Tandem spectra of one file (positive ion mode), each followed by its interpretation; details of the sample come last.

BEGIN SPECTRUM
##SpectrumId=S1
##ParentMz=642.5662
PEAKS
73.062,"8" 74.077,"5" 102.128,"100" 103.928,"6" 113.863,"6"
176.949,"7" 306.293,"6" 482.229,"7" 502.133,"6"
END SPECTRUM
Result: The ion is C38H76NO6+. This scan alone may not settle the call. Eluted at 7.3 min. CE 23.

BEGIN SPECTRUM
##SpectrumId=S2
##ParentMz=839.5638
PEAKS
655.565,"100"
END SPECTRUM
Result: Best ion formula, uncertain: C48H80NaO10+. Eluted at 7.3 min. CE 23.

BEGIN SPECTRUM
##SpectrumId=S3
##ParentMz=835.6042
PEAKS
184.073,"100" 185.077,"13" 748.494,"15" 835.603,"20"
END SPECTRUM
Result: Probably PC 40:6, C48H84NO8P, as [M+H]+. What was isolated is the M+1 isotope of that ion. Eluted at 7.3 min. CE 23.

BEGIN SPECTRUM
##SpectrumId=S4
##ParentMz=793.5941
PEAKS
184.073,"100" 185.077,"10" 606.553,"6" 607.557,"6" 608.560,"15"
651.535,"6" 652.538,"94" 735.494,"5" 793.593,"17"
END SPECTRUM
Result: Probably PC O-38:6, C46H82NO7P, as [M+H]+. What was isolated is the M+1 isotope of that ion. The spectrum may be mixed. Eluted at 7.4 min. CE 23.

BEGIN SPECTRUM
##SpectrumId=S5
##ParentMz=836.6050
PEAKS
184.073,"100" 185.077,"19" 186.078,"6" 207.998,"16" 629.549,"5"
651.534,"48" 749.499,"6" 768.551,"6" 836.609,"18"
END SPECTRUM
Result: A weak lead: PC 40:6, C48H84NO8P, [M+H]+. What was isolated is the M+2 isotope of that ion. Eluted at 7.4 min. CE 23.

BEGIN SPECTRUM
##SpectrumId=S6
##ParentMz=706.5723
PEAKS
184.073,"100"[C5H15NO4P+] 565.519,"5"[C36H69O4+] 706.570,"11"[precursor]
END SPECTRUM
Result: A weak lead: PC O-31:0, C39H80NO7P, [M+H]+. Eluted at 7.5 min. CE 23.

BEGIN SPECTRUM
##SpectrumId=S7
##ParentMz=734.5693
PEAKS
184.073,"100"[C5H15NO4P+] 734.568,"22"[precursor]
END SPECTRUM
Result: Best ion formula, uncertain: C40H81NO8P+. Another ion of the same compound would help confirm this. Eluted at 7.5 min. CE 23.

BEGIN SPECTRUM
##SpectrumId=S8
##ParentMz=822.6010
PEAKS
184.073,"100"[C5H15NO4P+] 822.598,"18"[precursor]
END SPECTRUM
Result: Best ion formula, uncertain: C47H85NO8P+. Eluted at 7.5 min. CE 23.

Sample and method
Sample origin: Homo sapiens
Mass spectrometer: Thermo Orbitrap Exploris 240
Study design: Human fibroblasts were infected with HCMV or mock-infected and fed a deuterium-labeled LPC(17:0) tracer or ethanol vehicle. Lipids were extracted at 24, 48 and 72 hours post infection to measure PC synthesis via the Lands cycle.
Strain: HFF-hTERT fibroblasts
Time: 24 hours post infection
Material: cultured fibroblast cells
Treatment: HCMV infection (TB40/E-GFP)
Study: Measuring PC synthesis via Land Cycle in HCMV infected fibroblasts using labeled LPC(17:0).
